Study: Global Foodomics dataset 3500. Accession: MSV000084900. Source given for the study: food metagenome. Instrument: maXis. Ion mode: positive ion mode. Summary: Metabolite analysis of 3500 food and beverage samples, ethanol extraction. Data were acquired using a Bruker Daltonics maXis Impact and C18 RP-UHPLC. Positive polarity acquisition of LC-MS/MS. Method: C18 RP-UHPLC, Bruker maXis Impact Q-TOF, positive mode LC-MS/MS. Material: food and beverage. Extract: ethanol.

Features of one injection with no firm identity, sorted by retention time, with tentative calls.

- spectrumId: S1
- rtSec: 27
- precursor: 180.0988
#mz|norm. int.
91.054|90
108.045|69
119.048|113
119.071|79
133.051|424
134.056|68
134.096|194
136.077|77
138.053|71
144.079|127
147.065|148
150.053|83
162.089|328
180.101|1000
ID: Low-mass fragments fit 108.045 C6H6NO+.

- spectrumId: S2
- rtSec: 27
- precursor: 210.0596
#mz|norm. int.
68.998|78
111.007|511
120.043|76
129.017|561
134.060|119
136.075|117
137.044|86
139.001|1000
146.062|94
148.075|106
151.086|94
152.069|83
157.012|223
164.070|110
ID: Ion formula probably C6H12NO7+. Some main peaks are unassigned, so the spectrum may be mixed.

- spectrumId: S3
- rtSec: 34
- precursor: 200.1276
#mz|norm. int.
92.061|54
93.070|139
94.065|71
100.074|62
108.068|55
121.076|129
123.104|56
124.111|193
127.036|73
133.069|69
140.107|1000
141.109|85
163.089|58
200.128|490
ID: Tentative formulas, best first: C10H18NO3+ (48% of fragment height). If right, neutral C10H17NO3, [M+H]+. Assuming C10H18NO3+: fragments: 140.107 C8H14NO+, 124.111 C8H14N+, 94.065 C6H8N+, 93.070 C7H9+. Neutral losses: C2H4O2 to 140.107.

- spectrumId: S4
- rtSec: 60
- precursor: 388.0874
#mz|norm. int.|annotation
117.034|44|C8H5O+
135.044|129|C8H7O2+
136.074|27|
145.028|83|C9H5O2+
146.058|44|C9H8NO+
163.038|1000|C9H7O3+
164.040|91|
188.070|131|C11H10NO2+
205.092|24|
ID: Ion C15H18NO11+, likely [M+H]+ of C15H17NO11; structure open.
Ranked candidates: O=C(C=Cc1ccc(O)c(O)c1)OC(C(=O)O)C(O)C(O)C(O)C(=O)NO as [M+H]+ (in silico), p=7% | 2-O-Caffeoylhydroxycitric acid, O=C(O)CC(O)(C(=O)O)C(OC(=O)C=Cc1ccc(O)c(O)c1)C(=O)O as [M+NH4]+, p=5% | none of these, p=88%

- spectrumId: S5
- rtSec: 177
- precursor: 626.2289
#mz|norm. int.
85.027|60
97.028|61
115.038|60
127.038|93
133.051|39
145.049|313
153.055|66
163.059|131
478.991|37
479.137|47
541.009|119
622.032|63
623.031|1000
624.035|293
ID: Ion C25H40NO17+, likely [M+NH4]+ of C25H36O17; structure open. Some main peaks are unassigned, so the spectrum may be mixed.

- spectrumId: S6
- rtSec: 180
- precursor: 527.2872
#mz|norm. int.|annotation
112.112|24|
129.138|123|C7H17N2+
155.117|21|
163.038|320|C9H7O3+
164.043|29|
219.110|15|
220.096|1000|C12H14NO3+
221.100|174|
291.170|935|C16H23N2O3+
292.174|203|
293.174|22|
365.250|19|
509.275|29|
527.286|239|C28H39N4O6+ precursor
ID: Tentatively O=C(C=Cc1ccc(O)c(O)c1)NCCCNCCCCNCCCNC(=O)C=Cc1ccc(O)c(O)c1 (C28H38N4O6, [M+H]+).
Ranked candidates for C28H38N4O6 [M+H]+: O=C(C=Cc1ccc(O)c(O)c1)NCCCNCCCCNCCCNC(=O)C=Cc1ccc(O)c(O)c1, p=64% | NCCCNCCCCN(CCCNC(=O)C=Cc1ccc(O)c(O)c1)C(=O)C=Cc1ccc(O)c(O)c1, p=4% | NCCCN(CCCCN(CCCN)C(=O)C=Cc1ccc(O)c(O)c1)C(=O)C=Cc1ccc(O)c(O)c1, p=4% | none of these, p=28%

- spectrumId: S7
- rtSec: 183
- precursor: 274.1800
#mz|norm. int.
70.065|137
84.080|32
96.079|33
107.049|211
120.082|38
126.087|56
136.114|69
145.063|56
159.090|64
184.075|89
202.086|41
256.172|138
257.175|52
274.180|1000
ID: Low-mass fragments fit 84.080 C5H10N+, 70.065 C4H8N+. Commonly read as 84.080 (lysine or pipecolate immonium), 70.065 (proline immonium), though other structures fit.

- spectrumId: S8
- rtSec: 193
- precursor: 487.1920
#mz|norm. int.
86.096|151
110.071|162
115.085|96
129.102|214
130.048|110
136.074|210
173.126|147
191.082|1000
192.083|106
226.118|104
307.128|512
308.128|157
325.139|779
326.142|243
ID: Neutral losses: C6H10O5 to 325.139, C6H12O6 to 307.128. Low-mass fragments fit 129.102 C6H13N2O+, 110.071 C5H8N3+, 86.096 C5H12N+. Commonly read as 110.071 (histidine immonium), 86.096 (leucine or isoleucine immonium), though other structures fit.

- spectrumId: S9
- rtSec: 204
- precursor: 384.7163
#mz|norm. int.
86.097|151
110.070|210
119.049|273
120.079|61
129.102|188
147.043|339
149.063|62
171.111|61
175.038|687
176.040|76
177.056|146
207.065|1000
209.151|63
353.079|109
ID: Low-mass fragments fit 129.102 C6H13N2O+, 86.097 C5H12N+. Commonly read as 86.097 (leucine or isoleucine immonium), though other structures fit.

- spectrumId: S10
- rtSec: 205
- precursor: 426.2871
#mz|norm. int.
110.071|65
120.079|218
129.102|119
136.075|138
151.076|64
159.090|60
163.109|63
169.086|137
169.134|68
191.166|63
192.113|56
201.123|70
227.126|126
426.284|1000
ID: Low-mass fragments fit 169.134 C9H17N2O+, 151.076 C9H11O2+, 129.102 C6H13N2O+.

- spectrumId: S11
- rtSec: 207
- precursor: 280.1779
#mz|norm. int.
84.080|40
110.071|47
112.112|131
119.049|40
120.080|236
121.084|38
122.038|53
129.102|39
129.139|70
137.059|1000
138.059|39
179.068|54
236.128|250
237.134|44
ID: Low-mass fragments fit 129.139 C7H17N2+, 120.080 C8H10N+, 112.112 C7H14N+. Commonly read as 120.080 (phenylalanine immonium), though other structures fit.

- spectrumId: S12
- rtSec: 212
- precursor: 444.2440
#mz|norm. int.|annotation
84.080|72|
85.029|567|C4H5O2+
97.028|139|C5H5O2+
99.043|75|C5H7O2+
109.028|176|C6H5O2+
120.080|183|
127.038|576|C6H7O3+
129.100|240|
136.074|144|
145.049|1000|C6H9O4+
163.059|234|C6H11O5+
214.120|92|
442.203|79|
442.239|76|
ID: Ion formula probably C18H38NO11+.
Ranked candidates for C18H34O11 [M+NH4]+: CCCCCCOC1OC(CO)C(OC2OC(CO)C(O)C(O)C2O)C(O)C1O, p=34% | CC(C)(C)CCOC1OC(COC2OC(CO)C(O)C(O)C2O)C(O)C(O)C1O, p=5% | CC(C)(C)CCOC1OC(CO)C(O)C(O)C1OC1OC(CO)C(O)C(O)C1O, p=4% | Hexyl-glucopyranosyl-(1--> 2)-glucopyranoside, CCCCCCOC1OC(CO)C(O)C(O)C1OC1OC(CO)C(O)C(O)C1O, p=3% | CCCCCCOC1C(O)OC(CO)C(OC2OC(CO)C(O)C(O)C2O)C1O, p=3% | none of these, p=51%

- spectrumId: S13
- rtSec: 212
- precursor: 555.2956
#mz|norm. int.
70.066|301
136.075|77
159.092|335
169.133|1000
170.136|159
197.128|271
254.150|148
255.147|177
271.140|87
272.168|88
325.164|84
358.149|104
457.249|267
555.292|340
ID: Low-mass fragments fit 136.075 C8H10NO+, 70.066 C4H8N+. Commonly read as 70.066 (proline immonium), though other structures fit.

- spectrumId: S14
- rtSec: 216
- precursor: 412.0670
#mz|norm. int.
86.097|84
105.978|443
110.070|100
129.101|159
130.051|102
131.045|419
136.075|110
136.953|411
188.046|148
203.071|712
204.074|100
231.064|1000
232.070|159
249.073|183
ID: Low-mass fragments fit 86.097 C5H12N+.

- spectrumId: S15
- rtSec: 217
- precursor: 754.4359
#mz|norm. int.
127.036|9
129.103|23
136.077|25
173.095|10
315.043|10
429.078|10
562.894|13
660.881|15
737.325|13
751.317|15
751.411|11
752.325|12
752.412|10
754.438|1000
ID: Ion formula probably C39H64NO13+. This ion alone may not settle the call.

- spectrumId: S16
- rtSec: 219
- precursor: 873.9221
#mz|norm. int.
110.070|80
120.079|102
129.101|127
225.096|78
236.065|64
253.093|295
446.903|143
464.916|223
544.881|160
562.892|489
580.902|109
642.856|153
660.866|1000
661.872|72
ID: Low-mass fragments fit 110.070 C5H8N3+.

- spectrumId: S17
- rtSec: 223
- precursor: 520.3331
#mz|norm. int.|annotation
84.081|136|
86.096|115|
89.059|399|C4H9O2+ (piece *CCOCCO)
110.069|201|
120.081|150|
129.102|235|
133.085|741|C6H13O3+ (piece *CCOCCOCCO)
159.085|137|
177.056|98|
177.111|360|C8H17O4+ (piece *CCOCCOCCOCCO)
219.101|1000|C13H15O3+
220.103|110|
518.217|100|
518.272|96|
ID: Likely undecaethylene glycol, OCCOCCOCCOCCOCCOCCOCCOCCOCCOCCOCCO (C22H46O12, [M+NH4]+).
Ranked candidates for C22H46O12 [M+NH4]+: undecaethylene glycol, OCCOCCOCCOCCOCCOCCOCCOCCOCCOCCOCCO, p=81% | none of these, p=19%

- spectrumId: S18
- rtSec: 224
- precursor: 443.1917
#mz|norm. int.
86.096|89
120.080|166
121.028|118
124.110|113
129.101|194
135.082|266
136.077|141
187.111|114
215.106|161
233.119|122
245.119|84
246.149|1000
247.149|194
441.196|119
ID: Low-mass fragments fit 120.080 C8H10N+, 86.096 C5H12N+. Commonly read as 120.080 (phenylalanine immonium), though other structures fit.

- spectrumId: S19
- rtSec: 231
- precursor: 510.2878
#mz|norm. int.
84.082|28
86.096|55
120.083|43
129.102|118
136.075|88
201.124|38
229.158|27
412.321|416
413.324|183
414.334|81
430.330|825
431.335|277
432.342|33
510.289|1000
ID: Neutral losses: SO3 to 430.330. Low-mass fragments fit 86.096 C5H12N+.

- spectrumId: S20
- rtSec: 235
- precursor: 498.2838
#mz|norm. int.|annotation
129.100|95|
151.112|217|C10H15O+
177.053|114|
191.142|217|C13H19O+
203.069|441|C12H11O3+
209.153|365|C13H21O2+
231.065|1000|C13H11O4+
232.068|109|
236.127|354|C13H18NO3+
249.077|289|C16H11NO2+•
400.319|281|
418.332|279|
496.276|91|
498.289|321|C29H40NO6+ precursor
ID: Ion formula probably C29H40NO6+.

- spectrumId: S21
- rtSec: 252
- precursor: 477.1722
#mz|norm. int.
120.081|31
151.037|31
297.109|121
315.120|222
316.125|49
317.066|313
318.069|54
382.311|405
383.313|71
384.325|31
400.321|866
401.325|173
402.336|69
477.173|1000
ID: Ion C22H30NaO10+, likely [M+Na]+ of C22H30O10; structure open.

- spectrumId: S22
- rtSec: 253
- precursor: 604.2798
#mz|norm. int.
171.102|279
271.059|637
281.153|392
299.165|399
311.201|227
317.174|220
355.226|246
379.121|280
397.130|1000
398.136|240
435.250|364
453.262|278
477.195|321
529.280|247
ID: Low-mass fragments fit 171.102 C9H15O3+.

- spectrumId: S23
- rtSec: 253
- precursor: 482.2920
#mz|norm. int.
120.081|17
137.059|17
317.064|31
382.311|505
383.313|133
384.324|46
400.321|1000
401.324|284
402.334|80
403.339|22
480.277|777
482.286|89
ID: Tentative formulas, best first: C26H44NO5S+ (81% of fragment height).

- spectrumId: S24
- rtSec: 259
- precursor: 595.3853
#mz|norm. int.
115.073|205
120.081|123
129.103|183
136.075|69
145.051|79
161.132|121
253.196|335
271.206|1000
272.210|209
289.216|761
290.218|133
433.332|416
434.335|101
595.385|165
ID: Neutral losses: C6H10O5 to 433.332. Low-mass fragments fit 161.132 C12H17+, 120.081 C8H10N+.

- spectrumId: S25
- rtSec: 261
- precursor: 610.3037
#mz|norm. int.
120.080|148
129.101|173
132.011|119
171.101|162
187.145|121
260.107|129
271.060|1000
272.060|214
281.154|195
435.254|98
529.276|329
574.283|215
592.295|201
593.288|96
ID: Neutral losses: 2 H2O to 574.283. Low-mass fragments fit 120.080 C8H10N+.

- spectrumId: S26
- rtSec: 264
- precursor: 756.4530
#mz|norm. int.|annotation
145.049|11|
167.106|11|
215.179|17|
232.206|14|
396.326|13|
397.310|164|C27H41O2+
398.313|48|
414.337|1000|C27H44NO2+
415.340|298|
416.344|43|
756.452|56|C39H66NO13+ precursor
ID: Ion C39H66NO13+, likely [M+H]+ of C39H65NO13; structure open.

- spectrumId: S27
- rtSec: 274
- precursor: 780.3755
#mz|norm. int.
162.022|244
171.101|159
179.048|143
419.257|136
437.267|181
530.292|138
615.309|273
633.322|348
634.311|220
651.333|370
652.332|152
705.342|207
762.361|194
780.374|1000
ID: Neutral losses: H2O to 762.361, C2H5NO2 to 705.342, C5H7NO3 to 651.333.

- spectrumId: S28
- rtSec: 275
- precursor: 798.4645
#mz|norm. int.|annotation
114.090|149|C6H12NO+
145.049|79|C6H9O4+
161.132|72|C12H17+
186.147|102|
253.196|106|C19H25+
271.205|209|C19H27O+
289.215|1000|C19H29O2+
290.219|219|
451.269|52|C25H39O7+
456.344|53|C29H46NO3+
474.358|225|C29H48NO4+
475.361|68|
613.320|49|C31H49O12+
798.462|109|C41H68NO14+ precursor
ID: Ion C41H68NO14+, likely [M+H]+ of C41H67NO14; structure open. Class: Steroids and steroid derivatives.

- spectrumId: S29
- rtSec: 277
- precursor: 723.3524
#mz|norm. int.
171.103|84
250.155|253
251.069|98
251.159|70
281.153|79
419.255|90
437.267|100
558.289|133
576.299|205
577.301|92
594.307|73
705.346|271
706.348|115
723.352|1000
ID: Neutral losses: C5H7NO3 to 594.307.
